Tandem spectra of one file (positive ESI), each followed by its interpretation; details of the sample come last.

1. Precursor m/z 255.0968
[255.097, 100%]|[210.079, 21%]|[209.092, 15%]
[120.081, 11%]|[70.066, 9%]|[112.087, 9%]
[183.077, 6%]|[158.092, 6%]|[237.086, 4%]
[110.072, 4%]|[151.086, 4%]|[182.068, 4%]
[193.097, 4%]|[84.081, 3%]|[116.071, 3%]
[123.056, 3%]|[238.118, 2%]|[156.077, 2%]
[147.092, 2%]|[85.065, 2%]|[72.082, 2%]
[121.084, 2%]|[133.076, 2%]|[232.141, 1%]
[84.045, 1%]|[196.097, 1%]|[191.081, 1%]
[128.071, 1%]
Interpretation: Losses from the precursor: H2O to 237.086, CH2O2 to 209.092, C5H8O4 to 123.056. Fragments with one fitting formula: 151.086 C8H11N2O+, 147.092 C9H11N2+, 133.076 C8H9N2+, 128.071 C6H10NO2+, 123.056 C6H7N2O+, 120.081 C8H10N+, 116.071 C5H10NO2+, 112.087 C5H10N3+, 110.072 C5H8N3+, 85.065 C5H9O+, 84.081 C5H10N+, 84.045 C4H6NO+. Possible markers: 120.081 (phenylalanine immonium), 110.072 (histidine immonium). No confident formula. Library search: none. RT 184 s.

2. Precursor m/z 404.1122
[326.081, 100%] "C13H16N3O5S+ (C2H6O3 lost)"|[221.074, 42%] "C11H13N2OS+"|[372.086, 41%] "C14H18N3O7S+ (CH4O lost)"
[283.038, 32%] "C11H11N2O5S+"|[195.060, 30%] "C9H11N2OS+"|[86.097, 24%] "C5H12N+"
[264.080, 20%]|[282.091, 20%] "C12H16N3O3S+"|[308.070, 19%] "C13H14N3O4S+ (C2H8O4 lost)"
[239.085, 18%] "C11H15N2O2S+"|[404.112, 17%] "C15H22N3O8S+ precursor"|[70.066, 16%] "C4H8N+"
[328.096, 14%] "C13H18N3O5S+ (C2H4O3 lost)"|[72.082, 12%] "C4H10N+"|[84.081, 11%] "C5H10N+"
[239.048, 11%] "C10H11N2O3S+"|[154.056, 11%] "C7H10N2S+•"|[238.101, 10%] "C11H16N3OS+"
[152.041, 10%]|[177.048, 8%] "C9H9N2S+"|[271.037, 7%]
[198.046, 7%]|[267.080, 7%] "C12H15N2O3S+"|[167.064, 7%] "C8H11N2S+"
[134.096, 7%] "C9H12N+"|[183.059, 6%] "C8H11N2OS+"|[192.072, 6%]
[195.045, 6%] "C13H7O2+"
Interpretation: C15H22N3O8S+; most likely C15H21N3O8S as [M+H]+. No structure assigned. A better scan would help confirm this. RT 185 s.
Structure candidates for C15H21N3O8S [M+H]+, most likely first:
  COC1(NC(=O)CCCC(N)C(=O)O)C(=O)N2C(C(=O)O)=C(CO)CSC21, p=0.36
  other, p=0.64

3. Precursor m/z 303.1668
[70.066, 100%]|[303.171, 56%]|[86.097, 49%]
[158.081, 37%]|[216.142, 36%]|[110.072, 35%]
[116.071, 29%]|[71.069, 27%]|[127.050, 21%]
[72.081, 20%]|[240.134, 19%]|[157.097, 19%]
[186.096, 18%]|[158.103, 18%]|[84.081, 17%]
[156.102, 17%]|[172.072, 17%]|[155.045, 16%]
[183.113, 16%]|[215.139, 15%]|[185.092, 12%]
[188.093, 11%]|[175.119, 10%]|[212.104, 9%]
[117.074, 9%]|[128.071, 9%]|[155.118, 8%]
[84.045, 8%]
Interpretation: Fragments with one fitting formula: 172.072 C6H10N3O3+, 158.081 C7H12NO3+, 157.097 C7H13N2O2+, 156.102 C8H14NO2+, 155.118 C8H15N2O+, 155.045 C6H7N2O3+, 128.071 C6H10NO2+, 127.050 C5H7N2O2+, 116.071 C5H10NO2+, 110.072 C5H8N3+, 86.097 C5H12N+, 84.081 C5H10N+, 84.045 C4H6NO+. Possible markers: 110.072 (histidine immonium), 86.097 (leucine or isoleucine immonium), 84.081 (lysine or pipecolate immonium). No confident formula. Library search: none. RT 185 s.

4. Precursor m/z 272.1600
[86.097, 100%] "C5H12N+"|[157.134, 81%] "C8H17N2O+"|[130.050, 79%] "C5H8NO3+"
[97.029, 68%] "C5H5O2+"|[238.071, 43%]|[84.045, 38%] "C4H6NO+"
[232.081, 38%]|[114.055, 29%] "C5H8NO2+"|[158.012, 21%]
[212.023, 21%]|[175.119, 21%]|[185.128, 21%] "C9H17N2O2+ (C3H5NO2 lost)"
[256.081, 20%]|[70.066, 19%] "C4H8N+"|[142.050, 18%] "C6H8NO3+"
[109.029, 16%] "C6H5O2+"|[192.065, 16%]|[72.081, 16%] "C4H10N+"
[226.071, 15%]|[127.039, 14%] "C6H7O3+"|[204.018, 14%]
[230.034, 11%]|[154.050, 11%] "C7H8NO3+"|[164.070, 10%] "C9H10NO2+"
[102.055, 10%] "C4H8NO2+"|[214.071, 9%]|[140.002, 9%]
[186.076, 8%] "C8H12NO4+ (C4H10N2 lost)"
Interpretation: Ion formula probably C12H22N3O4+. Another ion of the same compound would help confirm this. RT 186 s.

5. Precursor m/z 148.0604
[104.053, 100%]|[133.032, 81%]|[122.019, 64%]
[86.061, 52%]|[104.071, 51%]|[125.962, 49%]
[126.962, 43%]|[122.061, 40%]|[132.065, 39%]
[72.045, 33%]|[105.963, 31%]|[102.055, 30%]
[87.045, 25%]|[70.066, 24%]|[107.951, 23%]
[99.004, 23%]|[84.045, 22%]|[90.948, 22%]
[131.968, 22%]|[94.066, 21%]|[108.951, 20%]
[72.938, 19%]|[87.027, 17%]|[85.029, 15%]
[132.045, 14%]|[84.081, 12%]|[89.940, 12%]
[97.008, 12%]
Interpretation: Ion formula probably C5H10NO4+. Some main peaks are unassigned, so the spectrum may be mixed. RT 186 s.

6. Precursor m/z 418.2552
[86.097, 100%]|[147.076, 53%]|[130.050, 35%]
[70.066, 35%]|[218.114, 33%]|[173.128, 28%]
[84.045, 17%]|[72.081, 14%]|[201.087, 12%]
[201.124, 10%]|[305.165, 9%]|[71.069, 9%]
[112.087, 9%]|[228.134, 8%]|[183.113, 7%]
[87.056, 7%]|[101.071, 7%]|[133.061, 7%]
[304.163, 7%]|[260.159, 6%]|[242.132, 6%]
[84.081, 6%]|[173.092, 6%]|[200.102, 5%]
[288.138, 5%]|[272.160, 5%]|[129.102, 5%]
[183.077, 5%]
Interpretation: Fragments with one fitting formula: 173.128 C8H17N2O2+, 173.092 C7H13N2O3+, 147.076 C5H11N2O3+, 130.050 C5H8NO3+, 129.102 C6H13N2O+, 112.087 C5H10N3+, 101.071 C4H9N2O+, 87.056 C3H7N2O+, 86.097 C5H12N+, 84.081 C5H10N+, 84.045 C4H6NO+. Possible markers: 86.097 (leucine or isoleucine immonium), 84.045 (glutamate or glutamine fragment). No confident formula. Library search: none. RT 187 s.

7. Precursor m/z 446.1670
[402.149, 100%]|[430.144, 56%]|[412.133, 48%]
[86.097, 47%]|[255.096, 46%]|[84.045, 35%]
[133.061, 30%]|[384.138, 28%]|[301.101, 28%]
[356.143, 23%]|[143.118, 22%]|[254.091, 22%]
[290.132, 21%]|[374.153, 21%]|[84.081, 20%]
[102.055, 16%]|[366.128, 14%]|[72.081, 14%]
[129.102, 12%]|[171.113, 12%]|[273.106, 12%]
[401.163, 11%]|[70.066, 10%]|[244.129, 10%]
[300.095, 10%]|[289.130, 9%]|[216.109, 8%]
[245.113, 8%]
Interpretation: Fragments with one fitting formula: 171.113 C8H15N2O2+, 143.118 C7H15N2O+, 129.102 C6H13N2O+, 102.055 C4H8NO2+, 86.097 C5H12N+, 84.081 C5H10N+, 84.045 C4H6NO+. Possible markers: 86.097 (leucine or isoleucine immonium), 84.081 (lysine or pipecolate immonium), 84.045 (glutamate or glutamine fragment). No confident formula. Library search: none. RT 188 s.

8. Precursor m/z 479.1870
[138.055, 100%] "C7H8NO2+"|[139.058, 43%]|[126.055, 32%] "C6H8NO2+"
[204.086, 27%] "C8H14NO5+"|[140.061, 24%]|[168.065, 21%] "C8H10NO3+"
[144.066, 17%] "C6H10NO3+"|[110.072, 14%]|[205.090, 14%]
[96.045, 13%] "C5H6NO+"|[84.045, 13%] "C4H6NO+"|[70.066, 12%] "C4H8N+"
[186.076, 11%] "C8H12NO4+"|[206.091, 10%]|[127.059, 10%]
[98.061, 8%] "C5H8NO+"|[187.080, 8%]|[188.081, 8%]
[169.069, 7%]|[127.087, 7%] "C6H11N2O+"|[170.071, 7%]
[210.080, 6%]|[272.160, 6%]|[84.081, 6%] "C5H10N+"
[72.081, 5%] "C4H10N+"|[128.061, 5%]|[150.058, 5%]
[145.068, 5%]
Interpretation: Likely (NAG)(NAM)-None, CC(=O)NC1C(OC2C(CO)OC(O)C(NC(C)=O)C2OC(C)C(=O)O)OC(CO)C(O)C1O or a close isomer (C19H32N2O13, [M+H-H2O]+). RT 190 s.
Structure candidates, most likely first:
  (NAG)(NAM)-None, CC(=O)NC1C(OC2C(CO)OC(O)C(NC(C)=O)C2OC(C)C(=O)O)OC(CO)C(O)C1O as [M+H-H2O]+, p=0.14
  (NAG)(anNAM)-None, CC(=O)NC1C(OC2C3COC(O3)C(NC(C)=O)C2OC(C)C(=O)O)OC(CO)C(O)C1O as [M+H]+, p=0.04
  other, p=0.82

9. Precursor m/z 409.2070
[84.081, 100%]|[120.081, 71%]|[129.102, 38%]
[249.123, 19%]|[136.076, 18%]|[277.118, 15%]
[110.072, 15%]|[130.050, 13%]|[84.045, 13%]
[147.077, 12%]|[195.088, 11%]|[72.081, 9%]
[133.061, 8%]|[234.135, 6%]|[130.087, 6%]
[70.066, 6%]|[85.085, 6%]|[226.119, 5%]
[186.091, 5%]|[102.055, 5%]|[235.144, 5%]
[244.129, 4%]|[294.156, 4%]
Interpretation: Fragments with one fitting formula: 147.077 C5H11N2O3+, 136.076 C8H10NO+, 130.087 C6H12NO2+, 130.050 C5H8NO3+, 129.102 C6H13N2O+, 120.081 C8H10N+, 110.072 C5H8N3+, 84.081 C5H10N+, 84.045 C4H6NO+. Possible markers: 136.076 (tyrosine immonium), 120.081 (phenylalanine immonium), 84.081 (lysine or pipecolate immonium). Tentative formulas, best first: C19H29N4O6+ (score 0.26, explains 90%). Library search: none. RT 190 s.

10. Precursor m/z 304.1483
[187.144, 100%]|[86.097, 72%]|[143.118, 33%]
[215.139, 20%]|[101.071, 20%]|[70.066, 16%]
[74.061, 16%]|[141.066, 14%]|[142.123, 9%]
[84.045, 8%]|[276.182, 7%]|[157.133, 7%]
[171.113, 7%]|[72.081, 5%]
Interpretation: Fragments with one fitting formula: 157.133 C8H17N2O+, 143.118 C7H15N2O+, 142.123 C8H16NO+, 141.066 C6H9N2O2+, 101.071 C4H9N2O+, 86.097 C5H12N+, 84.045 C4H6NO+, 74.061 C3H8NO+. Possible markers: 86.097 (leucine or isoleucine immonium). No confident formula. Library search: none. RT 191 s.

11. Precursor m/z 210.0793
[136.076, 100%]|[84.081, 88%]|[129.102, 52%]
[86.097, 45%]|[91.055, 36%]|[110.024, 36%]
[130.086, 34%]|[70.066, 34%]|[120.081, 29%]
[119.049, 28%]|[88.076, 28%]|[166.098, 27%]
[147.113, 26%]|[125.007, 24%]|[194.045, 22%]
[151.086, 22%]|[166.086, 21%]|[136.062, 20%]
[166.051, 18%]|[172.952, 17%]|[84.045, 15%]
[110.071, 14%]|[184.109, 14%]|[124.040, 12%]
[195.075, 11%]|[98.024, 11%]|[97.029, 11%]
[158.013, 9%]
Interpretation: Ion formula probably C7H16NO4S+. This spectrum alone may not be enough to confirm it. RT 192 s.

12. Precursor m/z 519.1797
[519.180, 100%] "C19H32N2NaO13+ precursor"|[226.069, 23%] "C8H13NNaO5+"|[447.158, 17%] "C16H28N2NaO11+ (C3H4O2 lost)"
[244.079, 15%] "C8H15NNaO6+"|[316.100, 12%] "C11H19NNaO8+"|[429.148, 11%] "C16H26N2NaO10+ (C3H6O3 lost)"
[138.055, 7%] "C7H8NO2+"|[346.111, 4%] "C12H21NNaO9+"|[501.169, 4%] "C19H30N2NaO12+ (H2O lost)"
[208.058, 3%] "C8H11NNaO4+"|[126.055, 2%] "C6H8NO2+"|[148.037, 2%] "C6H7NNaO2+"
[84.045, 1%] "C4H6NO+"|[411.138, 1%] "C16H24N2NaO9+"|[144.065, 1%] "C6H10NO3+"
[298.090, 1%] "C11H17NNaO7+"|[96.045, 1%] "C5H6NO+"|[86.097, 1%] "C5H12N+"
[166.048, 1%] "C6H9NNaO3+"|[113.021, 1%] "C3H6NaO3+"|[351.116, 1%] "C14H20N2NaO7+"
Interpretation: Likely (NAG)(NAM)-None, CC(=O)NC1C(OC2C(CO)OC(O)C(NC(C)=O)C2OC(C)C(=O)O)OC(CO)C(O)C1O (C19H32N2O13, [M+Na]+). Class: Organooxygen compounds. RT 194 s.
Structure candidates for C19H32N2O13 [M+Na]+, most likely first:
  (NAG)(NAM)-None, CC(=O)NC1C(OC2C(CO)OC(O)C(NC(C)=O)C2OC(C)C(=O)O)OC(CO)C(O)C1O, p=0.75
  CC(=O)NC(C=O)C(OC(C)C(=O)O)C(OC1OC(CO)C(O)C(O)C1NC(C)=O)C(O)CO, p=0.10
  beta-MurNAc-(1->4)-GlcpNAc, CC(=O)NC1C(O)OC(CO)C(OC2OC(CO)C(O)C(OC(C)C(=O)O)C2NC(C)=O)C1O, p=0.03
  other, p=0.12

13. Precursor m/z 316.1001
[316.100, 100%] "C11H19NNaO8+ precursor"|[70.066, 41%] "C4H8N+"|[217.118, 28%]
[226.069, 23%] "C8H13NNaO5+ (C3H6O3 lost)"|[244.079, 17%] "C8H15NNaO6+ (C3H4O2 lost)"|[72.081, 11%] "C4H10N+"
[197.128, 5%]|[116.071, 5%] "C5H10NO2+"|[208.058, 5%] "C8H11NNaO4+"
[169.134, 4%]|[84.081, 4%] "C5H10N+"|[298.089, 3%]
[199.107, 3%]|[129.102, 2%]|[86.097, 2%] "C5H12N+"
[113.021, 2%] "C3H6NaO3+"|[148.037, 2%] "C6H7NNaO2+"
Interpretation: Likely N-Acetylmuramic Acid, CC(=O)NC1C(O)OC(CO)C(O)C1OC(C)C(=O)O or a close isomer (C11H19NO8, [M+Na]+). RT 194 s.
Structure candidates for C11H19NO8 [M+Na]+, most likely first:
  N-Acetylmuramic Acid, CC(=O)NC1C(O)OC(CO)C(O)C1OC(C)C(=O)O, p=0.62
  CC(=O)NC1C(O)OC(CO)C(O)C1OC(=O)C(C)O, p=0.04
  2-Acetamido-4-O-(1-carboxyethyl)-2-deoxyglucose, CC(=O)NC1C(O)OC(CO)C(OC(C)C(=O)O)C1O, p=0.04
  other, p=0.30

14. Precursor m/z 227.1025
[143.082, 100%] "C6H11N2O2+ (C4H4O2 lost)"|[70.066, 94%] "C4H8N+"|[86.097, 72%] "C5H12N+"
[97.077, 30%] "C5H9N2+"|[84.081, 28%] "C5H10N+"|[185.104, 22%]
[72.081, 22%] "C4H10N+"|[128.071, 21%] "C6H10NO2+ (C4H5NO2 lost)"|[116.071, 19%] "C5H10NO2+"
[183.113, 14%] "C9H15N2O2+ (CO2 lost)"|[166.086, 14%] "C9H12NO2+ (CH3NO2 lost)"|[212.105, 14%]
[183.076, 13%] "C8H11N2O3+ (C2H4O lost)"|[84.045, 13%] "C4H6NO+"|[110.024, 9%] "C5H4NO2+"
[129.103, 9%] "C6H13N2O+ (C4H2O3 lost)"|[141.102, 9%] "C7H13N2O+ (C3H2O3 lost)"|[72.056, 9%]
[166.050, 9%] "C8H8NO3+ (C2H7NO lost)"|[170.080, 9%]|[201.124, 8%]
[112.087, 8%]|[100.076, 8%] "C5H10NO+"|[98.024, 8%] "C4H4NO2+"
[110.072, 7%]|[124.040, 6%] "C6H6NO2+"|[147.113, 5%]
[127.087, 5%] "C6H11N2O+"
Interpretation: C10H15N2O4+; most likely C10H14N2O4 as [M+H]+. No structure assigned. Class: Carboxylic acids and derivatives. RT 196 s.

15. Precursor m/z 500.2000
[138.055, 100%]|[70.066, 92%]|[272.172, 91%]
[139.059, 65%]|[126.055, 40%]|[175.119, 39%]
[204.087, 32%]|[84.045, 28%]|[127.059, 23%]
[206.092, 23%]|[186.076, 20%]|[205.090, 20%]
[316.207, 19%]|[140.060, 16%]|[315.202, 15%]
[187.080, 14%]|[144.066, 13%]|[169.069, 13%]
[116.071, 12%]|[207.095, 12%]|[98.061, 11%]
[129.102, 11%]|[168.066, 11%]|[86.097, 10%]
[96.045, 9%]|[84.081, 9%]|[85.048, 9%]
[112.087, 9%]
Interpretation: Fragments with one fitting formula: 168.066 C8H10NO3+, 144.066 C6H10NO3+, 138.055 C7H8NO2+, 129.102 C6H13N2O+, 126.055 C6H8NO2+, 116.071 C5H10NO2+, 112.087 C5H10N3+, 98.061 C5H8NO+, 96.045 C5H6NO+, 86.097 C5H12N+, 84.081 C5H10N+, 84.045 C4H6NO+. Possible markers: 84.045 (glutamate or glutamine fragment). No confident formula. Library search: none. RT 199 s.

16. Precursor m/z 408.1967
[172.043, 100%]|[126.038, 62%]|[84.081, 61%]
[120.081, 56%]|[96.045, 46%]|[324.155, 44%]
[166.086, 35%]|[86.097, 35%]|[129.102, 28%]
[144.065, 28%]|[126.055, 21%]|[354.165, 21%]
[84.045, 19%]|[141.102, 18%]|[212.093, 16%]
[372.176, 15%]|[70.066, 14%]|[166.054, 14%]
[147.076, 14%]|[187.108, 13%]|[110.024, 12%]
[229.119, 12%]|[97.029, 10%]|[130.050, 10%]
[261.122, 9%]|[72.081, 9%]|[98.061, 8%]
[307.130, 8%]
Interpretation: Losses from the precursor: 2 H2O to 372.176, 3 H2O to 354.165. Fragments with one fitting formula: 147.076 C5H11N2O3+, 144.065 C6H10NO3+, 141.102 C7H13N2O+, 130.050 C5H8NO3+, 129.102 C6H13N2O+, 126.055 C6H8NO2+, 120.081 C8H10N+, 110.024 C5H4NO2+, 98.061 C5H8NO+, 97.029 C5H5O2+, 96.045 C5H6NO+, 86.097 C5H12N+, 84.081 C5H10N+, 84.045 C4H6NO+. Possible markers: 120.081 (phenylalanine immonium), 86.097 (leucine or isoleucine immonium), 84.081 (lysine or pipecolate immonium). Tentative formulas, best first: C18H35NO5PS+ (score 0.18, explains 81%). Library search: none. RT 200 s.

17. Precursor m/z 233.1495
[74.061, 100%] "C3H8NO+"|[132.102, 23%] "C6H14NO2+"|[86.097, 23%] "C5H12N+"
[72.081, 18%] "C4H10N+"|[187.144, 14%] "C9H19N2O2+ (CH2O2 lost)"|[187.108, 14%] "C8H15N2O3+ (C2H6O lost)"
[233.149, 13%] "C10H21N2O4+ precursor"|[118.086, 6%] "C5H12NO2+"|[215.139, 5%] "C10H19N2O3+ (H2O lost)"
[70.029, 5%] "C3H4NO+"|[74.024, 5%] "C2H4NO2+"
Interpretation: C10H21N2O4+; most likely C10H20N2O4 as [M+H]+. No structure assigned. Class: Carboxylic acids and derivatives. RT 201 s.
Structure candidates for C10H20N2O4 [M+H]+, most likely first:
  Threonylleucine, CC(C)CC(NC(=O)C(N)C(C)O)C(=O)O, p=0.30
  Thr-Ile, CCC(C)C(NC(=O)C(N)C(C)O)C(=O)O, p=0.10
  other, p=0.60

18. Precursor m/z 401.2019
[70.066, 100%] "C4H8N+"|[175.119, 77%] "C6H15N4O2+"|[203.103, 52%] "C8H15N2O4+"
[86.097, 44%] "C5H12N+"|[72.082, 43%] "C4H10N+"|[116.071, 27%] "C5H10NO2+"
[139.073, 20%] "C3H11N2O4+"|[84.081, 20%] "C5H10N+"|[158.093, 19%] "C6H12N3O2+"
[112.087, 18%] "C5H10N3+"|[201.123, 15%] "C9H17N2O3+"|[173.128, 12%] "C8H17N2O2+"
[183.113, 10%] "C9H15N2O2+"|[84.045, 10%] "C4H6NO+"|[115.087, 10%] "C5H11N2O+"
[290.147, 10%]|[288.203, 9%]|[273.120, 9%] "C10H17N4O5+"
[127.073, 9%]|[129.103, 9%] "C6H13N2O+"|[187.109, 7%] "C8H15N2O3+"
[74.061, 7%] "C3H8NO+"|[274.188, 7%]|[102.055, 7%] "C4H8NO2+"
[385.220, 6%]|[158.056, 6%] "C5H8N3O3+"|[130.098, 5%] "C5H12N3O+"
[386.204, 5%]
Interpretation: Ion formula probably C17H29N4O7+. RT 202 s.

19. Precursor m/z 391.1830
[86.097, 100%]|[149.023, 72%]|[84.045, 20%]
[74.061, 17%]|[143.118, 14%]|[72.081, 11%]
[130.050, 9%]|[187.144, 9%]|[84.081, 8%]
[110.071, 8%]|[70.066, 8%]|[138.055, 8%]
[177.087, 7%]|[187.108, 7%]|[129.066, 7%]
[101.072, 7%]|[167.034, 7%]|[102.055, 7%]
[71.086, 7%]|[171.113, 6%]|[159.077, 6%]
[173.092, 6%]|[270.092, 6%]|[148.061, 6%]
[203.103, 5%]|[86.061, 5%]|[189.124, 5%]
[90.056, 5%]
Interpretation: Fragments with one fitting formula: 173.092 C7H13N2O3+, 171.113 C8H15N2O2+, 159.077 C6H11N2O3+, 148.061 C5H10NO4+, 143.118 C7H15N2O+, 138.055 C7H8NO2+, 130.050 C5H8NO3+, 129.066 C5H9N2O2+, 110.071 C5H8N3+, 102.055 C4H8NO2+, 101.072 C4H9N2O+, 86.097 C5H12N+, 86.061 C4H8NO+, 84.081 C5H10N+, 84.045 C4H6NO+. Possible markers: 86.097 (leucine or isoleucine immonium), 84.045 (glutamate or glutamine fragment). No confident formula. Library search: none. RT 202 s.

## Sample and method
Organism or sample type: Streptomyces clavuligerus
Strain: ATCC 27064
Study: Streptomyces clavuligerus Lab
MassIVE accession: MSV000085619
